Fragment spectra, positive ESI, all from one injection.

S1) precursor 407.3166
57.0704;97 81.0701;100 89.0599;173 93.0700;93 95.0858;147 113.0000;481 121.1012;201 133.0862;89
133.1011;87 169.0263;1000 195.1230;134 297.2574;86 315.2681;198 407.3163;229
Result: The ion is C25H43O4+. Some main peaks are unassigned, so the spectrum may be mixed. tR 7.8 min.

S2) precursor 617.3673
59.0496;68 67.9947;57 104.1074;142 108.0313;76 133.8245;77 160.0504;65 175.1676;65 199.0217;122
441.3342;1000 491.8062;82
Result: Mass differences fit C6H8O6 to 441.3342. Small ions: 104.1074 C5H14NO+, 59.0496 C3H7O+. tR 6.8 min.

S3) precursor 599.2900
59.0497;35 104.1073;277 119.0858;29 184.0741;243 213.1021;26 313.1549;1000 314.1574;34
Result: Small ions: 104.1073 C5H14NO+. Possible markers: 104.1073 (choline). Tentative formulas, best first: C31H43N4O6S+, score 0.11. tR 6.8 min.

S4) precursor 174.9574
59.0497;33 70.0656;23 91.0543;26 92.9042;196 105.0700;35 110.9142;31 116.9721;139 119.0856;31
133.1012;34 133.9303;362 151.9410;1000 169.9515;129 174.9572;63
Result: Likely inorganic or metal-containing ion. tR 7.9 min.

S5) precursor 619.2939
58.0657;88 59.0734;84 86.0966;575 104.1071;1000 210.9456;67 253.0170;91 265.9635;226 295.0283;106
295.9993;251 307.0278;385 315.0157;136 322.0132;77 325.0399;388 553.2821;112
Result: Small ions: 104.1071 C5H14NO+, 86.0966 C5H12N+, 58.0657 C3H8N+. Possible markers: 104.1071 (choline), 86.0966 (leucine or isoleucine immonium). tR 6.9 min.

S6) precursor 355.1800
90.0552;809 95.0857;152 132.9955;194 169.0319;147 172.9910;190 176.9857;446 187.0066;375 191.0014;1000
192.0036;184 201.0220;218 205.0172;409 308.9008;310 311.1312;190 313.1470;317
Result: Small ions: 95.0857 C7H11+, 90.0552 C3H8NO2+. tR 7.7 min.

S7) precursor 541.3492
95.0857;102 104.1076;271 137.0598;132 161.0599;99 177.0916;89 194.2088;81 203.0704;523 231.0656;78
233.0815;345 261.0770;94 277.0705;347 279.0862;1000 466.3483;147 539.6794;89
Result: Small ions: 104.1076 C5H14NO+, 95.0857 C7H11+. Possible markers: 104.1076 (choline). tR 6.8 min.

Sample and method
Sample origin: Mus musculus
Instrument: Q Exactive
Sample: extract: methanol-water (1:1); method: reverse phase C18, positive ESI, Q Exactive; material: ileum
Study: ABX 3D Mouse Plates 1-16
